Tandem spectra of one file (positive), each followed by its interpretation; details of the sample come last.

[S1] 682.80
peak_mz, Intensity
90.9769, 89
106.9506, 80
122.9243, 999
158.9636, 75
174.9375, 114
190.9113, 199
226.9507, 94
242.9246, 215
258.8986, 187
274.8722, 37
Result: Reads as inorganic or metal-containing ion. tR 3.8 min.

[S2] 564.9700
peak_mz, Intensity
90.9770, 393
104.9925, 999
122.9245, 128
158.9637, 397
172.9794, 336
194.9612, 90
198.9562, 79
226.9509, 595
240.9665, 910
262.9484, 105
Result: Reads as inorganic or metal-containing ion. tR 3.8 min.

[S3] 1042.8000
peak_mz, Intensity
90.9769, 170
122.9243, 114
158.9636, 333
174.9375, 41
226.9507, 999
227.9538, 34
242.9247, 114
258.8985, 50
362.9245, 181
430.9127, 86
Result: Probably not a sample metabolite as such: salt cluster ion, C15H11O26F6Na14+. tR 3.8 min.

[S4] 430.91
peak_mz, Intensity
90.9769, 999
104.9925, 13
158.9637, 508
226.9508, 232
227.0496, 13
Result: Reads as inorganic or metal-containing ion. tR 3.8 min.

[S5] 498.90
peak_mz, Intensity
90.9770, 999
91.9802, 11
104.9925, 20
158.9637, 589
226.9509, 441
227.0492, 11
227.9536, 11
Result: Reads as inorganic or metal-containing ion. tR 3.8 min.

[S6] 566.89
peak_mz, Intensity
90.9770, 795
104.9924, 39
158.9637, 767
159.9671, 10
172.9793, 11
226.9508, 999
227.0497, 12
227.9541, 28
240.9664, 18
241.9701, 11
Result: Reads as inorganic or metal-containing ion. tR 3.8 min.

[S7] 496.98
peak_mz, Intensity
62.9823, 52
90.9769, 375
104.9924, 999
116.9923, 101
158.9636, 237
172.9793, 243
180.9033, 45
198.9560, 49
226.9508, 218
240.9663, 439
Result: Reads as inorganic or metal-containing ion. tR 3.8 min.

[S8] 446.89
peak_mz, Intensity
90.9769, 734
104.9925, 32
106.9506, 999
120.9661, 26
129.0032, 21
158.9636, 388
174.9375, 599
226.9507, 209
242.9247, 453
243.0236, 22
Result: Reads as inorganic or metal-containing ion. tR 3.8 min.

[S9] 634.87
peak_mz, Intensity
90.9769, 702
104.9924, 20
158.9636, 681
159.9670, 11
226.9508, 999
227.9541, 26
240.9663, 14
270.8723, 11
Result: Reads as inorganic or metal-containing ion. tR 3.9 min.

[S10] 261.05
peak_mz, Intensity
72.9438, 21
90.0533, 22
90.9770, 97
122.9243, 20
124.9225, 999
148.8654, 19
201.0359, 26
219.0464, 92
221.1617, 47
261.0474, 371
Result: Reads as inorganic or metal-containing ion. tR 3.9 min.

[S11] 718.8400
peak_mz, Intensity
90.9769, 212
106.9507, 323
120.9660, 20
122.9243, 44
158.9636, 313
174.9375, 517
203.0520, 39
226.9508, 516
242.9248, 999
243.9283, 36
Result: Probably not a sample metabolite as such: salt cluster ion, C10H10O20Na10K+. tR 3.9 min.

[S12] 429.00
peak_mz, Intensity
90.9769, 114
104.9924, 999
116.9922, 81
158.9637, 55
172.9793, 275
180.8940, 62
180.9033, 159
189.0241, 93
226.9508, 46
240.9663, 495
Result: Reads as inorganic or metal-containing ion. tR 3.9 min.

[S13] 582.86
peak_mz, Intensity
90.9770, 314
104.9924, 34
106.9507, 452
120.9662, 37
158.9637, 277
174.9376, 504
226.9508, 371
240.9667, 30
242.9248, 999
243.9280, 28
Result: Reads as inorganic or metal-containing ion. tR 3.9 min.

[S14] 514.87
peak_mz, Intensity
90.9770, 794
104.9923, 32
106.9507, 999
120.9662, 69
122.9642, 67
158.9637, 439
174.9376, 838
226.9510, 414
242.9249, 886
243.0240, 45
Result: Reads as inorganic or metal-containing ion. tR 3.9 min.

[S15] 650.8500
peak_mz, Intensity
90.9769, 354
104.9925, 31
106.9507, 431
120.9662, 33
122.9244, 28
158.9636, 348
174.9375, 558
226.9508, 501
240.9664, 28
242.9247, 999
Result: Reads as inorganic or metal-containing ion. tR 3.9 min.

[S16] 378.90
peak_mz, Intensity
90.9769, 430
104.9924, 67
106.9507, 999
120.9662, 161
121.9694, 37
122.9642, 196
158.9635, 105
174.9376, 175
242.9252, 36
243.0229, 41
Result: Reads as inorganic or metal-containing ion. tR 3.9 min.

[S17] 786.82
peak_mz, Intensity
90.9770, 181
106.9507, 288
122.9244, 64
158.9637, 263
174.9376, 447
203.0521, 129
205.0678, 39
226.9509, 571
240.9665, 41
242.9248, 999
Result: Probably not a sample metabolite as such: salt cluster ion, C11H7O18F6Na9K+. tR 3.9 min.

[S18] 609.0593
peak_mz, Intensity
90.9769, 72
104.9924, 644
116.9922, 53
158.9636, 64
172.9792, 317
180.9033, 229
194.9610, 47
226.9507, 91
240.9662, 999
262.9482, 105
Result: Reads as inorganic or metal-containing ion. tR 3.9 min.

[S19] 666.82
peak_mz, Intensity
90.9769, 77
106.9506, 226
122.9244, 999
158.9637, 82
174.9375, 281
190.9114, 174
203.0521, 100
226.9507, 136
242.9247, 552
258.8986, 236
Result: Reads as inorganic or metal-containing ion. tR 3.9 min.

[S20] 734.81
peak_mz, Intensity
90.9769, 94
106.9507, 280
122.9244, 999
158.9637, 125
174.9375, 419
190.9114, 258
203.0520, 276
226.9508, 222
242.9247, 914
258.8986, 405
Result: Probably not a sample metabolite as such: salt cluster ion, C7H14O21P2Na7K2+. tR 3.9 min.

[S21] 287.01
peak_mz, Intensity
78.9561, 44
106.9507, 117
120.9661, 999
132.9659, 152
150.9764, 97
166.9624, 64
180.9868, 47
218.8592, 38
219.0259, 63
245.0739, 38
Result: Reads as inorganic or metal-containing ion. tR 4.0 min.

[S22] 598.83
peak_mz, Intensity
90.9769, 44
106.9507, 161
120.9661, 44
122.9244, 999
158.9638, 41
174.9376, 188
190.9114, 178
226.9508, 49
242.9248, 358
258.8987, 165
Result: Reads as inorganic or metal-containing ion. tR 4.0 min.

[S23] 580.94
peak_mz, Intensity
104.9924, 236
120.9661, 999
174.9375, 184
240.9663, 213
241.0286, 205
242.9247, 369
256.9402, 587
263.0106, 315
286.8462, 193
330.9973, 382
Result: Reads as inorganic or metal-containing ion. tR 4.0 min.

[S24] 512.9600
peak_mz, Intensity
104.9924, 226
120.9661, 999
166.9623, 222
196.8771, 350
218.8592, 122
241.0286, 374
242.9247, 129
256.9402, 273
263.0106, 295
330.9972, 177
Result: Reads as inorganic or metal-containing ion. tR 4.0 min.

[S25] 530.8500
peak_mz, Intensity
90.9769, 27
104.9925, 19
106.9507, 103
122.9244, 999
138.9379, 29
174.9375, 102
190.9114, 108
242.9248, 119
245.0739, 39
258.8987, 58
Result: Reads as inorganic or metal-containing ion. tR 4.0 min.

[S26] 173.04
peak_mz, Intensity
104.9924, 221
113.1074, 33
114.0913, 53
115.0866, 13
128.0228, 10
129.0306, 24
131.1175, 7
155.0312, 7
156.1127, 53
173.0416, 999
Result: Unknown. tR 4.0 min.

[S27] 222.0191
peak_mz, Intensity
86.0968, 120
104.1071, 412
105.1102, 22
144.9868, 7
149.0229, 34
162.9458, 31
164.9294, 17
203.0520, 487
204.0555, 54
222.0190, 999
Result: No annotation. tR 4.0 min.

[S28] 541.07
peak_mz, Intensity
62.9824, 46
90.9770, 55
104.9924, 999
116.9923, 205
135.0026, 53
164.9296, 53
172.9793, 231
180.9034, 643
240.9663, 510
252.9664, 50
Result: Reads as inorganic or metal-containing ion. tR 4.0 min.

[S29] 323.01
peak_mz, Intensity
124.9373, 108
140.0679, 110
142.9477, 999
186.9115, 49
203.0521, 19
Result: Reads as inorganic or metal-containing ion. tR 4.0 min.

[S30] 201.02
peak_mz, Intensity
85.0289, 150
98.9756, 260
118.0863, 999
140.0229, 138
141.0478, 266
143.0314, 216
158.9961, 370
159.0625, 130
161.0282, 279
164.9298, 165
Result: Unknown. tR 4.1 min.

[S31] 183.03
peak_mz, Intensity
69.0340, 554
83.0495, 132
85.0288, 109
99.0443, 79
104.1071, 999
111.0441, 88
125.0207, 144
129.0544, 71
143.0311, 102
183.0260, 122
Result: Low-mass fragments fit 111.0441 C6H7O2+. tR 4.1 min.

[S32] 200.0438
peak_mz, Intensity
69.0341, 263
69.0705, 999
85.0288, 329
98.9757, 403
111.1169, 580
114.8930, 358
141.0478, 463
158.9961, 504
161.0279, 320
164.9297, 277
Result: Unassigned. tR 4.1 min.

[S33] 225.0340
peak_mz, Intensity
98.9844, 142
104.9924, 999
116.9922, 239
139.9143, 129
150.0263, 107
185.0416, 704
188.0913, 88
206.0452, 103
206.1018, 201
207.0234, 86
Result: No confident match or formula. tR 4.2 min.

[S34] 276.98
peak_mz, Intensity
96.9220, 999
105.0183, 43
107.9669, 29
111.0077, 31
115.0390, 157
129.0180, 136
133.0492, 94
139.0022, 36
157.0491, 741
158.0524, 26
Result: No annotation. tR 4.2 min.

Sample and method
Organism or sample type: Aspergillus wentii
Mass spectrometer: Q Exactive
Data set: FAC-MS A terreus
Tags: FAC-MS
Accession: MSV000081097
